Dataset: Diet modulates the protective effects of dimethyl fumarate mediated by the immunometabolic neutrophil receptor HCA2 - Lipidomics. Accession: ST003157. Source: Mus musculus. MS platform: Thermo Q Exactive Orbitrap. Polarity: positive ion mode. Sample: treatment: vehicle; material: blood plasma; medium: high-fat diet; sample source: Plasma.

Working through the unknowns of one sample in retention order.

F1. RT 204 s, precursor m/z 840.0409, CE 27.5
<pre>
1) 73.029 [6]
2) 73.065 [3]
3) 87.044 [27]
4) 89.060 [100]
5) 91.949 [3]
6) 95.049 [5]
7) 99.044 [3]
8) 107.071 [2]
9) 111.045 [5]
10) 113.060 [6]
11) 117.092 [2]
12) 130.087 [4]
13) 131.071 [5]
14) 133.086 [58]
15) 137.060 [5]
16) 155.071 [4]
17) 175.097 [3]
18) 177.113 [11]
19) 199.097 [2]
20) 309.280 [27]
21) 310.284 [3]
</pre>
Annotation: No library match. Formula: undetermined. Low-mass fragments fit 89.060 C4H9O2+, 87.044 C4H7O2+, 73.029 C3H5O2+. Often a marker: 89.060 (polyethylene glycol unit); isomers are possible. The spectrum may be mixed.

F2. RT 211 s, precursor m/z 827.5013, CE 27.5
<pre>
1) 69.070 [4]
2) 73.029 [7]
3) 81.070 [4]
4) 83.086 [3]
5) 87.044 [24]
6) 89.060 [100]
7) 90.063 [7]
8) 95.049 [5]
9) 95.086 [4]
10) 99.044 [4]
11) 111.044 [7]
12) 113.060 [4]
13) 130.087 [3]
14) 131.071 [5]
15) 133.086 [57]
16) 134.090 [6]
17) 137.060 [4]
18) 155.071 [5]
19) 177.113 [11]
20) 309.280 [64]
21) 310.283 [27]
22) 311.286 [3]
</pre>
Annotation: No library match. Formula: undetermined. Low-mass fragments fit 89.060 C4H9O2+, 87.044 C4H7O2+, 73.029 C3H5O2+. Often a marker: 89.060 (polyethylene glycol unit); isomers are possible. The spectrum may be mixed.

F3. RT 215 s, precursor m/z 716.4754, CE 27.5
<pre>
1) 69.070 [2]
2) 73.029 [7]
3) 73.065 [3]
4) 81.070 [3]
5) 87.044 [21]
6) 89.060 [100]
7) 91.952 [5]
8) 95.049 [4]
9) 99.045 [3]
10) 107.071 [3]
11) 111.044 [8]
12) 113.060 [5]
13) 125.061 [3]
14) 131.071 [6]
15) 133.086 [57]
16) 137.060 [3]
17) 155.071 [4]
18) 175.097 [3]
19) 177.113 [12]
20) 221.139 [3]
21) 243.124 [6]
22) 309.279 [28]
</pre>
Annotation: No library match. Candidate ion formulas, none certain: C34H70NO14+ (96% of fragment height); C41H66NO9+ (96% of fragment height). Low-mass fragments fit 89.060 C4H9O2+, 87.044 C4H7O2+, 73.029 C3H5O2+. Often a marker: 89.060 (polyethylene glycol unit); isomers are possible.

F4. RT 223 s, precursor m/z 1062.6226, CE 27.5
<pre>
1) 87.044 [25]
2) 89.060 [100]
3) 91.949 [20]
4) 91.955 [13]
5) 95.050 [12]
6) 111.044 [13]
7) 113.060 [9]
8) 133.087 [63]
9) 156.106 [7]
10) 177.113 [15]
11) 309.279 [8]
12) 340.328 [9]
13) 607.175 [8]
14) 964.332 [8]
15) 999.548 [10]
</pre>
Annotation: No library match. Formula: undetermined. Low-mass fragments fit 89.060 C4H9O2+, 87.044 C4H7O2+. Often a marker: 89.060 (polyethylene glycol unit); isomers are possible.

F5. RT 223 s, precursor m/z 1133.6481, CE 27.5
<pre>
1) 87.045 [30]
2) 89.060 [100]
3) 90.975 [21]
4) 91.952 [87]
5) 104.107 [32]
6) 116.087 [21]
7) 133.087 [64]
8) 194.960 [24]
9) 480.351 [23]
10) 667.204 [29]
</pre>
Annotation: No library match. Formula: undetermined. Low-mass fragments fit 133.087 C6H13O3+, 104.107 C5H14NO+, 89.060 C4H9O2+, 87.045 C4H7O2+. Often a marker: 133.087 (polyethylene glycol unit), 104.107 (choline), 89.060 (polyethylene glycol unit); isomers are possible.

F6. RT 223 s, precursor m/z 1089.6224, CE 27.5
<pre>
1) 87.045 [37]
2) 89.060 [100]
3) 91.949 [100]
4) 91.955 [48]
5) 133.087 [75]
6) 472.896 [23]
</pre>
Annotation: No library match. Formula: undetermined. Low-mass fragments fit 133.087 C6H13O3+, 89.060 C4H9O2+, 87.045 C4H7O2+. Often a marker: 133.087 (polyethylene glycol unit), 89.060 (polyethylene glycol unit); isomers are possible.

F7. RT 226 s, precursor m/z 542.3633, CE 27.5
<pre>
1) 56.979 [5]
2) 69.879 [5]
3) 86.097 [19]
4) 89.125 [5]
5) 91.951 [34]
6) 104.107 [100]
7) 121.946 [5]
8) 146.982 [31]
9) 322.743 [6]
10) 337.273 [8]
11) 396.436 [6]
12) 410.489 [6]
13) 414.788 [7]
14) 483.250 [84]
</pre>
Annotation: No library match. Formula: undetermined. Low-mass fragments fit 104.107 C5H14NO+, 86.097 C5H12N+. Often a marker: 104.107 (choline), 86.097 (leucine or isoleucine immonium); isomers are possible. The spectrum may be mixed.

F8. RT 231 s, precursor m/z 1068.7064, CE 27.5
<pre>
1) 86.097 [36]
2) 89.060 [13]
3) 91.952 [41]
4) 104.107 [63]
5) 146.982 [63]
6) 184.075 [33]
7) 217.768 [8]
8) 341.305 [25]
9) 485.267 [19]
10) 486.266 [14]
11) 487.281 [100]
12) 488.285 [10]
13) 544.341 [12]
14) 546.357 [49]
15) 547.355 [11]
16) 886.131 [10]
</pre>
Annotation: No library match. Formula: undetermined. Low-mass fragments fit 104.107 C5H14NO+, 89.060 C4H9O2+, 86.097 C5H12N+. Often a marker: 104.107 (choline); isomers are possible.

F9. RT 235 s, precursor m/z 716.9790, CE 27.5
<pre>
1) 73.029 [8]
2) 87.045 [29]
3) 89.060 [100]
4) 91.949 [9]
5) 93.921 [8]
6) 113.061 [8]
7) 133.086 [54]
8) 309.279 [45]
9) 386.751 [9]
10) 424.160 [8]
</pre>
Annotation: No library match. Formula: undetermined. Low-mass fragments fit 113.061 C6H9O2+, 89.060 C4H9O2+, 87.045 C4H7O2+, 73.029 C3H5O2+. Often a marker: 89.060 (polyethylene glycol unit); isomers are possible. The spectrum may be mixed.

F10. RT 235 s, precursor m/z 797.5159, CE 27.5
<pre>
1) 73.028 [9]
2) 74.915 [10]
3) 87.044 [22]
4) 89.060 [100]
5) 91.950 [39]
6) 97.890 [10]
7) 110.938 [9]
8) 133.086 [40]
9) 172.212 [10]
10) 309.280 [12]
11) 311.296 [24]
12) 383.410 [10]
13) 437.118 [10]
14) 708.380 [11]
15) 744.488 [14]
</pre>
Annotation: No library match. Formula: undetermined. Low-mass fragments fit 89.060 C4H9O2+, 87.044 C4H7O2+, 73.028 C3H5O2+. Often a marker: 89.060 (polyethylene glycol unit); isomers are possible. The spectrum may be mixed.

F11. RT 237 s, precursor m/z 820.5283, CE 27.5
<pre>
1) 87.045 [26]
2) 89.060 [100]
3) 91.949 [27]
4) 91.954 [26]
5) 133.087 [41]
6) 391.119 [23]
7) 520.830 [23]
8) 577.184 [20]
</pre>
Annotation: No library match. Formula: undetermined. Low-mass fragments fit 89.060 C4H9O2+, 87.045 C4H7O2+. Often a marker: 89.060 (polyethylene glycol unit); isomers are possible.

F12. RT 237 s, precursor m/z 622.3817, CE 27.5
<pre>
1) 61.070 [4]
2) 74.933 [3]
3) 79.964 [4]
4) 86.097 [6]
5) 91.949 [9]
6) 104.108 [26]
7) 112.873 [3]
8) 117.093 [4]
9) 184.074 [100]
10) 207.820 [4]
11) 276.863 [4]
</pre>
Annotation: Best ion formula, uncertain: C32H58NNaO7P+. Likely class: Glycerophospholipids. This ion alone may not settle the call.
Annotated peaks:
  m/z 86.097 C5H12N+
  m/z 104.108 C5H14NO+

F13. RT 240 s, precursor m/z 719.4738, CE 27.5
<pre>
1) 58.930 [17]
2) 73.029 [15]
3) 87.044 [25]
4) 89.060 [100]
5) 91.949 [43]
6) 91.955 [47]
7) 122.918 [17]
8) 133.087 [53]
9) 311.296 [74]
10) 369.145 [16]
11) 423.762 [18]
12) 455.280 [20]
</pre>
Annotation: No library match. Formula: undetermined. Low-mass fragments fit 89.060 C4H9O2+, 87.044 C4H7O2+, 73.029 C3H5O2+. Often a marker: 89.060 (polyethylene glycol unit); isomers are possible.

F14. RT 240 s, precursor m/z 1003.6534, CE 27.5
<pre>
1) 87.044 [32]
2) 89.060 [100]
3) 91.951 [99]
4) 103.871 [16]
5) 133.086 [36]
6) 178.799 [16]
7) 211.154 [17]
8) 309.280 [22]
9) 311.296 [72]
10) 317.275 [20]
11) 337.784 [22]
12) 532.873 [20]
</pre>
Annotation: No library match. Formula: undetermined. Low-mass fragments fit 89.060 C4H9O2+, 87.044 C4H7O2+. Often a marker: 89.060 (polyethylene glycol unit); isomers are possible.

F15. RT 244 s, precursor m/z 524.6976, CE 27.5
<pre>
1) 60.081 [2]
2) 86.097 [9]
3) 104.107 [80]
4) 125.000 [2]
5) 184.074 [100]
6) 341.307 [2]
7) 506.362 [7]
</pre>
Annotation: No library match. Formula: undetermined. Low-mass fragments fit 104.107 C5H14NO+, 86.097 C5H12N+. Often a marker: 104.107 (choline); isomers are possible. The spectrum may be mixed.

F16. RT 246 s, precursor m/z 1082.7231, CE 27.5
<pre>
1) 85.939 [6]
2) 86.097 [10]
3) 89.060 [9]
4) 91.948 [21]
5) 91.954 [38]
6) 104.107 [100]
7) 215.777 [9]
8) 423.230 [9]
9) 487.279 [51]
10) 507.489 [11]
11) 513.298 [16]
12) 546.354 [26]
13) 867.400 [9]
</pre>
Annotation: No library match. Formula: undetermined. Low-mass fragments fit 104.107 C5H14NO+, 89.060 C4H9O2+, 86.097 C5H12N+. Often a marker: 104.107 (choline); isomers are possible.

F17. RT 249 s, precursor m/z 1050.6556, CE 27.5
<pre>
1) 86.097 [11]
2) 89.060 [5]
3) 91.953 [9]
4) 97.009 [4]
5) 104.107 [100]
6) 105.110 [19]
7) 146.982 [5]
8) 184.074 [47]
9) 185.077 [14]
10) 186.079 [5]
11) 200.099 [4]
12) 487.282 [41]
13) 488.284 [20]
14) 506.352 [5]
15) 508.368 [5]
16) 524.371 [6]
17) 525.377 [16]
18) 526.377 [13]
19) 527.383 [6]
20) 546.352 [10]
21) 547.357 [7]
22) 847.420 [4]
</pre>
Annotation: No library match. Formula: undetermined. Low-mass fragments fit 104.107 C5H14NO+, 89.060 C4H9O2+, 86.097 C5H12N+. Often a marker: 104.107 (choline); isomers are possible. The spectrum may be mixed.

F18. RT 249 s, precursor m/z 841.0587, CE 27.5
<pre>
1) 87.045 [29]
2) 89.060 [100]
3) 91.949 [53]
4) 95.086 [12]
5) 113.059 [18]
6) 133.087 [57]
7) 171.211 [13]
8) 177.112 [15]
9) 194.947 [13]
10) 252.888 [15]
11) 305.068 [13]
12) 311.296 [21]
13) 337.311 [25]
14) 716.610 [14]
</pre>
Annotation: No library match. Formula: undetermined. Low-mass fragments fit 171.211 C12H27+, 95.086 C7H11+, 89.060 C4H9O2+, 87.045 C4H7O2+. Often a marker: 89.060 (polyethylene glycol unit); isomers are possible.

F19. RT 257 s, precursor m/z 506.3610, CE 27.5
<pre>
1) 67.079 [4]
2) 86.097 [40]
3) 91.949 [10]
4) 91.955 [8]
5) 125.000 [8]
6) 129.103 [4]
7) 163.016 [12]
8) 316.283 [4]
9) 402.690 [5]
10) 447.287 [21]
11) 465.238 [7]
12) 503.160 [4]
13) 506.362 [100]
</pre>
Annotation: The ion is C26H53NO6P+. Likely class: Glycerophospholipids.
Annotated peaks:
  m/z 86.097 C5H12N+
  m/z 125.000 C2H6O4P+
  m/z 163.016 C5H8O4P+
  m/z 316.283 C18H38NO3+ (loss of C8H15O3P)
  m/z 447.287 C23H44O6P+ (loss of C3H9N)
  m/z 506.362 precursor

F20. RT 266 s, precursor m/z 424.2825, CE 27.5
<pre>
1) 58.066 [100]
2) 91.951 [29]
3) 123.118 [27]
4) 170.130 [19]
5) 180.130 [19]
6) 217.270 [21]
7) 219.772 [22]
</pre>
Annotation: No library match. Formula: undetermined. Low-mass fragments fit 123.118 C9H15+, 58.066 C3H8N+.

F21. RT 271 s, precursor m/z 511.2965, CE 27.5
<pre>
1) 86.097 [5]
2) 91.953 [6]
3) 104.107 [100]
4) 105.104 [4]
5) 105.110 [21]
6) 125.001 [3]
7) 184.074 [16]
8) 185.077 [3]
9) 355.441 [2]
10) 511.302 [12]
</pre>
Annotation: The ion is C29H45NaO4P+. This ion alone may not settle the call. Much of the strong signal is not assigned to this ion. The spectrum may be mixed.

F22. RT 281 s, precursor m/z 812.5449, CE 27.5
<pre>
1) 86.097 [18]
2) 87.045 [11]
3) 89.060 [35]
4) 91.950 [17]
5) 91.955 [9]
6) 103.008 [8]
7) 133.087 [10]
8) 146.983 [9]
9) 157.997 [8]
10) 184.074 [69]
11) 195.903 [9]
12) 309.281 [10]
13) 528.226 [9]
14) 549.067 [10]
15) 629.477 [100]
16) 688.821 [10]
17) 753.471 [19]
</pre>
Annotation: Best ion formula, uncertain: C42H80NNaO10P+. This ion alone may not settle the call.
Annotated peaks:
  m/z 86.097 C5H12N+
  m/z 87.045 C4H7O2+
  m/z 146.983 C2H5NaO4P+
  m/z 157.997 C3H6NNaO3P+
  m/z 309.281 C20H37O2+
  m/z 753.471 C39H71NaO10P+ (loss of C3H9N)
